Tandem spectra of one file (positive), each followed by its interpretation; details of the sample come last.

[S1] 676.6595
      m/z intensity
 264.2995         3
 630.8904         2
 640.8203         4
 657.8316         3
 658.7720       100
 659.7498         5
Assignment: Ion formula probably C44H86NO3+. This scan alone may not settle the call. RT 65.7 min.

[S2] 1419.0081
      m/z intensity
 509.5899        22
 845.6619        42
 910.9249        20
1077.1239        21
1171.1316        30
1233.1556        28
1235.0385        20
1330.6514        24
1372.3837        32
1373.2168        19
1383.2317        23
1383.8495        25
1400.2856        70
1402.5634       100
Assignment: Ion formula probably C77H146NO17P2+. RT 65.7 min.

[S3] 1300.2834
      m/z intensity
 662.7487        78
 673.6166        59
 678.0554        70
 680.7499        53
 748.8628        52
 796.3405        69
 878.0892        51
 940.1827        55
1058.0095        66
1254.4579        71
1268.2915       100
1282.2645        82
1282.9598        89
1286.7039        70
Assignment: Ion formula probably C84H167N2O6+. Another ion of the same compound would help confirm this. Some main peaks are unassigned, so the spectrum may be mixed. RT 65.8 min.

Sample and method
Organism or sample type: Homo sapiens
Acquired on: LTQ Orbitrap Velos
Study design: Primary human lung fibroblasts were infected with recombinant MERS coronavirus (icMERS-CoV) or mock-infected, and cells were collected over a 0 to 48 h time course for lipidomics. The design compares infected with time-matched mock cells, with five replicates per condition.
Treatment: mock infection (no virus)
Time: 48 h
Material: primary lung fibroblasts
Method: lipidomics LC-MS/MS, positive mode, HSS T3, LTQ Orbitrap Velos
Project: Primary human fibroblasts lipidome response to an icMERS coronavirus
